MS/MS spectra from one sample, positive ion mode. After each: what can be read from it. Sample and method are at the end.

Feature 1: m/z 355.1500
355.154[60.7] C16H23N2O7+ precursor
337.129[100.0]
337.090[63.8]
323.127[80.9]
319.117[82.2]
309.097[50.0] C15H17O7+ (CH6N2 lost)
291.122[93.6]
291.085[44.9]
285.010[85.2]
277.105[50.4]
277.070[47.3] C14H13O6+ (C2H10N2O lost)
273.112[56.1]
263.091[41.6] C14H15O5+ (C2H8N2O2 lost)
259.096[53.2] C15H15O4+ (CH8N2O3 lost)
249.112[43.1] C14H17O4+
249.076[37.6] C13H13O5+
245.117[47.5] C15H17O3+
245.080[43.0] C14H13O4+
231.102[61.9] C14H15O3+
219.102[39.0] C13H15O3+
217.086[55.3] C13H13O3+
205.086[45.4] C12H13O3+
203.107[49.0] C13H15O2+
203.070[49.5] C12H11O3+
189.091[42.0] C12H13O2+
177.091[39.8] C11H13O2+
175.076[38.9] C11H11O2+
91.057[84.3]
Assignment: Tentative composition C16H23N2O7+. Another ion of the same compound would help confirm this. (p = 0.52). Retention time: 11.0 min.

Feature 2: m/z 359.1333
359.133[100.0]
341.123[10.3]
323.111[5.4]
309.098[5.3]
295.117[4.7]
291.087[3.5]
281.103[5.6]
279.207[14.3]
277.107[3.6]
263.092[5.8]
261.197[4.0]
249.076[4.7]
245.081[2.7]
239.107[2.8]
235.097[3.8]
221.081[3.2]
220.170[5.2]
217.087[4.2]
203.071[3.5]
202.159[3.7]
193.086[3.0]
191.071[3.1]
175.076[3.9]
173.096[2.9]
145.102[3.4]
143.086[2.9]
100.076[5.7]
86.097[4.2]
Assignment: Precursor loses H2O to 341.123, 2 H2O to 323.111, CH2O2 + H2O to 295.117. Fragments with one fitting formula: 145.102 C11H13+, 143.086 C11H11+, 100.076 C5H10NO+, 86.097 C5H12N+. Retention time: 11.1 min.

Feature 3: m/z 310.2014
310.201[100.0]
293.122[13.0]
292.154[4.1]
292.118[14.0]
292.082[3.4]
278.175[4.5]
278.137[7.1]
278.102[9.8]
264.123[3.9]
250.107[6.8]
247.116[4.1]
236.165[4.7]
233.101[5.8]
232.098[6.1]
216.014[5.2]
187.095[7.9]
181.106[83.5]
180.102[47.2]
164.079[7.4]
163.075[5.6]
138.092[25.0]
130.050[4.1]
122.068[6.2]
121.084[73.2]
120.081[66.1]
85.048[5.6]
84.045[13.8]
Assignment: Fragments with one fitting formula: 138.092 C8H12NO+, 120.081 C8H10N+, 84.045 C4H6NO+. Retention time: 11.1 min.

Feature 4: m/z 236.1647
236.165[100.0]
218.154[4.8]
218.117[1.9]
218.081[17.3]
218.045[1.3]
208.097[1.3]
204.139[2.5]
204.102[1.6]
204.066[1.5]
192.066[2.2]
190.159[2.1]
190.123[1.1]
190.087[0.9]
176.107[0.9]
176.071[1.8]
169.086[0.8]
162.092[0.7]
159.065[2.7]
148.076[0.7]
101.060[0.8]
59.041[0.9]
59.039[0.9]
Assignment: Tentative composition C14H22NO2+. Retention time: 11.1 min.

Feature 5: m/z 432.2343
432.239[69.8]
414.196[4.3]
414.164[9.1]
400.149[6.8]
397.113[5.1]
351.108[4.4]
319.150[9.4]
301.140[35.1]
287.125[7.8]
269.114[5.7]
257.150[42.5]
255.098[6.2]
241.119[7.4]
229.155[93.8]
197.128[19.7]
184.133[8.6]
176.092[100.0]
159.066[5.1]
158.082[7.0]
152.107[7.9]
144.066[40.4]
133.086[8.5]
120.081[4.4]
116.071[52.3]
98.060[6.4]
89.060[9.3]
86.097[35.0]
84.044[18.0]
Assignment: Precursor loses C8H13NO5 to 229.155. Candidate ion formulas, none certain: C19H34N3O8+ 0.59. The first would be C19H33N3O8 as [M+H]+. Assuming C19H34N3O8+: main product ions: 319.150 C13H23N2O7+, 301.140 C13H21N2O6+, 287.125 C12H19N2O6+, 269.114 C12H17N2O5+, 257.150 C12H21N2O4+, 255.098 C11H15N2O5+, 241.119 C11H17N2O4+, 229.155 C11H21N2O3+, 197.128 C10H17N2O2+, 184.133 C10H18NO2+, 176.092 C7H14NO4+, 159.066 C7H11O4+, 158.082 C7H12NO3+, 152.107 C9H14NO+, 144.066 C6H10NO3+, 133.086 C6H13O3+, 120.081 C8H10N+, 116.071 C5H10NO2+, 98.060 C5H8NO+, 89.060 C4H9O2+, 86.097 C5H12N+, 84.044 C4H6NO+. Retention time: 11.2 min.

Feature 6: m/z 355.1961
337.125[13.3]
323.128[8.0]
319.117[13.7]
309.133[7.2]
309.097[6.0]
291.122[11.5]
291.086[5.5]
285.010[10.3]
277.107[10.1]
259.096[9.0]
249.112[5.7]
249.075[5.8]
245.117[7.1]
235.097[5.7]
231.102[8.0]
217.086[7.9]
213.091[6.3]
205.086[6.5]
203.107[7.1]
189.091[8.3] C12H13O2+
175.076[7.3] C11H11O2+
173.096[6.2] C12H13O+
161.081[8.0] C7H13O4+
133.086[20.8] C6H13O3+
117.055[100.0] C5H9O3+
91.057[9.0]
89.060[26.0] C4H9O2+
59.049[13.7] C3H7O+
Assignment: Tentatively COC(=O)COCCOCCOCCOCCOCCOCCO or a related isomer (C15H30O9, [M+H]+). Likely class: Carboxylic acids and derivatives. (p = 0.51). Retention time: 11.2 min.
Structure candidates for C15H30O9 [M+H]+, most likely first: COC(=O)COCCOCCOCCOCCOCCOCCO: 0.27; not listed: 0.73

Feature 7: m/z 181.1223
181.122[99.8] C11H17O2+ precursor
163.148[7.3]
163.112[100.0] C11H15O+ (H2O lost)
163.075[31.9]
163.039[6.4]
153.091[12.6] C9H13O2+ (C2H4 lost)
153.055[6.6]
149.060[10.1]
145.101[8.7] C11H13+ (2 H2O lost)
139.076[10.7] C8H11O2+ (C3H6 lost)
135.117[14.3] C10H15+ (CH2O2 lost)
135.080[31.0] C9H11O+ (C2H6O lost)
125.060[85.8] C7H9O2+ (C4H8 lost)
123.080[19.9] C8H11O+ (C3H6O lost)
121.101[21.2] C9H13+ (C2H4O2 lost)
121.084[32.3]
121.065[22.4] C8H9O+ (C3H8O lost)
120.081[8.1]
111.080[7.4] C7H11O+ (C4H6O lost)
107.086[17.8] C8H11+ (C3H6O2 lost)
107.049[5.7] C7H7O+ (C4H10O lost)
99.044[9.3] C5H7O2+ (C6H10 lost)
97.065[12.5] C6H9O+ (C5H8O lost)
95.049[16.1] C6H7O+ (C5H10O lost)
93.070[15.6] C7H9+ (C4H8O2 lost)
83.049[18.2] C5H7O+ (C6H10O lost)
79.054[7.1] C6H7+
57.070[11.5] C4H9+
Assignment: Ion C11H17O2+, likely [M+H]+ of C11H16O2; structure open. (p = 0.83). Retention time: 11.3 min.

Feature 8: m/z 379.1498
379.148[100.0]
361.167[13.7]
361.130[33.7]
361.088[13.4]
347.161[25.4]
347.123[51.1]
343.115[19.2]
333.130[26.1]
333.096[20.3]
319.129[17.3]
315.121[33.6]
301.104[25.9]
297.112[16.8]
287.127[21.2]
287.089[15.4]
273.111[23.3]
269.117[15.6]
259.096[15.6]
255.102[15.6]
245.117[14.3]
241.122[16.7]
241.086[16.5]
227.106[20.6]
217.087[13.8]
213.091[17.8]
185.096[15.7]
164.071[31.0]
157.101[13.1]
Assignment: Likely calcium adduct ion: CaC18H29NO3S+. (p = 0.58). Retention time: 11.5 min.

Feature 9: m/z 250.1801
250.180[100.0] C15H24NO2+ precursor
232.170[21.4] C15H22NO+ (H2O lost)
232.133[3.2]
232.097[5.9]
232.060[1.7]
222.112[3.7]
218.154[2.5] C14H20NO+ (CH4O lost)
218.118[3.1]
218.081[6.6]
218.045[3.3]
216.044[3.3]
215.128[5.0]
214.159[38.3] C15H20N+ (2 H2O lost)
204.102[3.3]
197.117[2.3]
190.087[5.2]
190.050[2.5]
186.128[18.6] C13H16N+ (C2H8O2 lost)
176.107[1.7] C11H14NO+ (C4H10O lost)
176.070[2.1]
162.091[2.0] C10H12NO+ (C5H12O lost)
119.086[1.9] C9H11+
Assignment: Ion C15H24NO2+, likely [M+H]+ of C15H23NO2; structure open. (p = 0.85). Retention time: 11.5 min.

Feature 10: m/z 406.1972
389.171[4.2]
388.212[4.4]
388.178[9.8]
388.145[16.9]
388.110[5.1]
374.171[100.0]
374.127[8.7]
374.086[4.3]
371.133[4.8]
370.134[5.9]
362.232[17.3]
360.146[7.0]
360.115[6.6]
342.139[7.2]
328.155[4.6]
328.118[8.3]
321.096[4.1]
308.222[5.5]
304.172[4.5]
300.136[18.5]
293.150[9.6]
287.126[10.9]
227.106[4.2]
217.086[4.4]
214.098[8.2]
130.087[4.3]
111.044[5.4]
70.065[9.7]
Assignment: Precursor loses CH4O to 374.171. Candidate ion formulas, none certain: C20H28N3O6+ 0.51. The first would be C20H27N3O6 as [M+H]+. Assuming C20H28N3O6+: assigned ions: 389.171 C20H25N2O6+, 374.171 C19H24N3O5+, 328.155 C19H22NO4+, 328.118 C18H18NO5+, 293.150 C15H21N2O4+, 217.086 C13H13O3+, 214.098 C12H12N3O+, 130.087 C6H12NO2+, 111.044 C6H7O2+, 70.065 C4H8N+. Retention time: 11.5 min.

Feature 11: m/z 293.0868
276.123[8.1]
275.141[11.7]
275.127[8.9]
275.090[9.8]
261.124[9.0]
248.128[15.1]
247.132[7.7]
247.096[11.9]
233.129[6.4]
233.118[6.9]
233.081[9.6]
219.102[6.6]
215.107[7.0]
215.070[7.4]
205.086[9.5]
201.092[9.0]
187.112[6.4]
187.075[7.8]
173.097[6.8]
163.060[23.9] C6H11O5+
159.117[6.2]
159.081[8.0]
149.045[9.3] C5H9O5+
131.034[26.9] C5H7O4+
113.023[22.4] C5H5O3+
103.039[100.0] C4H7O3+
71.013[11.5] C3H3O2+
61.029[16.4] C2H5O2+
Assignment: Tentative composition C11H17O9+. (p = 0.51). Retention time: 11.5 min.

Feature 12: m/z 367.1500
367.152[100.0] C17H23N2O7+ precursor
349.129[74.5]
349.090[24.8]
335.161[34.1]
335.123[57.3] C16H19N2O6+ (CH4O lost)
331.117[52.1]
322.141[45.9]
321.131[47.0]
321.096[28.8]
317.102[28.3]
307.118[23.9] C16H19O6+ (CH4N2O lost)
303.122[60.9]
303.085[24.2]
289.106[54.5]
285.112[28.6]
275.127[39.4] C16H19O4+ (CH4N2O3 lost)
271.096[35.4] C16H15O4+ (CH8N2O3 lost)
261.112[34.2] C15H17O4+
257.117[29.5] C16H17O3+
247.097[25.8] C14H15O4+
243.102[48.1] C15H15O3+
229.123[24.8] C15H17O2+
229.086[41.0] C14H13O3+
215.107[45.4] C14H15O2+
201.091[35.7] C13H13O2+
187.076[23.9] C12H11O2+
173.097[25.4] C12H13O+
171.117[24.2] C13H15+
Assignment: Tentative composition C17H23N2O7+. Another ion of the same compound would help confirm this. (p = 0.72). Retention time: 11.6 min.

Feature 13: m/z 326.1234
326.125[100.0] C15H20NO7+ precursor
308.148[35.7]
308.113[56.7] C15H18NO6+ (H2O lost)
294.133[27.3]
294.097[49.8] C14H16NO6+ (CH4O lost)
280.155[81.2]
280.118[14.3] C14H18NO5+ (CH2O2 lost)
276.123[13.9]
276.087[30.6] C14H14NO5+ (CH6O2 lost)
266.139[29.4]
266.102[19.5] C13H16NO5+ (C2H4O2 lost)
262.071[26.6] C13H12NO5+ (C2H8O2 lost)
248.128[35.0] C14H18NO3+ (CH2O4 lost)
248.091[17.7] C13H14NO4+ (C2H6O3 lost)
234.112[14.7] C13H16NO3+ (C2H4O4 lost)
234.076[16.1] C12H12NO4+ (C3H8O3 lost)
230.117[16.0] C14H16NO2+ (CH4O5 lost)
220.133[16.5] C13H18NO2+
220.096[12.8] C12H14NO3+
203.107[35.9] C13H15O2+
202.123[20.4] C13H16NO+
193.123[25.2] C12H17O2+
191.107[15.6] C12H15O2+
190.159[21.3]
175.112[36.0] C12H15O+
161.096[22.2] C11H13O+
95.086[32.0] C7H11+
74.024[18.1] C2H4NO2+
Assignment: Tentative composition C15H20NO7+. (p = 0.75). Retention time: 11.7 min.

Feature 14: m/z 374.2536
374.255[44.9] C19H36NO6+ precursor
356.243[12.8] C19H34NO5+ (H2O lost)
339.144[5.0]
339.108[4.7]
338.232[7.1] C19H32NO4+ (2 H2O lost)
302.196[13.1] C15H28NO5+ (C4H8O lost)
284.186[19.3] C15H26NO4+ (C4H10O2 lost)
275.160[17.9]
266.176[8.2]
243.135[4.6]
242.175[11.9] C13H24NO3+
240.160[6.4] C13H22NO3+
234.149[5.4]
229.119[32.3]
216.160[100.0] C11H22NO3+
215.139[13.1]
210.149[4.6] C12H20NO2+
206.154[5.0]
201.124[27.4]
198.149[5.4] C11H20NO2+
184.133[40.4] C10H18NO2+
169.097[31.6]
166.123[9.7] C10H16NO+
156.102[5.7] C8H14NO2+
146.118[26.4] C7H16NO2+
102.055[6.0] C4H8NO2+
86.096[10.3] C5H12N+
72.081[14.6] C4H10N+
Assignment: Ion C19H36NO6+, likely [M+H]+ of C19H35NO6; structure open. (p = 0.83). Retention time: 11.8 min.

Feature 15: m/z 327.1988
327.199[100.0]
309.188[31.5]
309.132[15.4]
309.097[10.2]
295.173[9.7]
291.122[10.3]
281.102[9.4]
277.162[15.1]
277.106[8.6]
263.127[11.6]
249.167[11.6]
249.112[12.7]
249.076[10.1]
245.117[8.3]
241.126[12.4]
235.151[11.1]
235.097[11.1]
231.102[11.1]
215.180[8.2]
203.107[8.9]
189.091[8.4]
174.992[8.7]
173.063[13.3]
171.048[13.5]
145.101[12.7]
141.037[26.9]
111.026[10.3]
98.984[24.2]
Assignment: Precursor loses H2O to 309.188, CH4O to 295.173. Retention time: 12.0 min.

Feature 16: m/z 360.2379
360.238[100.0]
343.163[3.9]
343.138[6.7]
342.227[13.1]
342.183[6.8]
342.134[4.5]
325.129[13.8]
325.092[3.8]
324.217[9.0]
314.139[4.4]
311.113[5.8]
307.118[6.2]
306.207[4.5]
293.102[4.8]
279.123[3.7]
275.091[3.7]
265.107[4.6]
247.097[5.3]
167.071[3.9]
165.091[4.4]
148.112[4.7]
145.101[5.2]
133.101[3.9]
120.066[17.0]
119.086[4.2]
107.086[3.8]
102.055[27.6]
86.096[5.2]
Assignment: Precursor loses H2O to 342.227, 2 H2O to 324.217, 3 H2O to 306.207. Fragments with one fitting formula: 148.112 C10H14N+, 145.101 C11H13+, 133.101 C10H13+, 120.066 C4H10NO3+, 119.086 C9H11+, 107.086 C8H11+, 102.055 C4H8NO2+, 86.096 C5H12N+. Retention time: 12.0 min.

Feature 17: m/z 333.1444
333.145[100.0] C17H21N2O5+ precursor
315.123[24.9]
301.119[88.1] C16H17N2O4+ (CH4O lost)
287.127[28.0]
287.090[14.3]
283.108[39.0] C16H15N2O3+ (CH6O2 lost)
273.109[17.3]
273.075[16.8]
269.117[18.4]
259.132[14.7]
259.096[16.5] C15H15O4+ (C2H6N2O lost)
255.100[21.5]
245.117[17.0] C15H17O3+ (C2H4N2O2 lost)
241.122[19.6] C16H17O2+ (CH4N2O3 lost)
241.098[23.6] C14H13N2O2+ (C3H8O3 lost)
229.098[12.7] C13H13N2O2+
227.107[23.6] C15H15O2+
227.071[14.4] C14H11O3+
217.086[14.0] C13H13O3+
215.930[14.4]
215.107[13.2] C14H15O2+
213.091[22.3] C14H13O2+
203.107[13.1] C13H15O2+
201.091[14.2] C13H13O2+
199.112[14.4] C14H15O+
185.096[18.2] C13H13O+
159.081[13.7] C11H11O+
157.101[13.1] C12H13+
Assignment: Tentative composition C17H21N2O5+. The call may need more than this one scan. (p = 0.63). Retention time: 12.1 min.

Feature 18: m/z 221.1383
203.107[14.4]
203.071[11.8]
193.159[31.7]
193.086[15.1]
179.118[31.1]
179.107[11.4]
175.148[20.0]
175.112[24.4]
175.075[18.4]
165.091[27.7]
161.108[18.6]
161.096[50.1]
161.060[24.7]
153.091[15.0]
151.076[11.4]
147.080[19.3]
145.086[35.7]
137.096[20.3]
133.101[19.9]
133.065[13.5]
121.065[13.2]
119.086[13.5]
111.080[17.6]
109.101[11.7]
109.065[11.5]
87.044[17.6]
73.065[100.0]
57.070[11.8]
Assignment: Ion C10H21O5+, likely [M+H]+ of C10H20O5; structure open. Retention time: 12.3 min.

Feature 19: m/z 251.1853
251.186[10.6] C12H27O5+ precursor
175.133[5.0] C9H19O3+ (C3H8O2 lost)
117.091[32.3] C6H13O2+
59.049[100.0] C3H7O+
57.034[4.4] C3H5O+
Assignment: Tentatively Tetrapropylene glycol, CC(O)COC(C)COC(C)COC(C)CO or a related isomer (C12H26O5, [M+H]+). Likely class: Organooxygen compounds. (p = 0.50). Retention time: 12.3 min.
Structure candidates for C12H26O5 [M+H]+, most likely first: Tetrapropylene glycol, CC(O)COC(C)COC(C)COC(C)CO: 0.26; CC(O)COCC(C)OC(C)COCC(C)O: 0.11; not listed: 0.63

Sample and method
Listed for the study as a whole: Synechococcus, environmental samples
Acquired on: Q Exactive HF
Preparation in this study: Extracts analysed by reversed-phase LC-MS/MS on a Q Exactive HF in positive mode; triplicate injections.
Method: positive mode LC-MS/MS, Q Exactive HF
Project: DOM Interlab-LCMS 2021 - Lab24
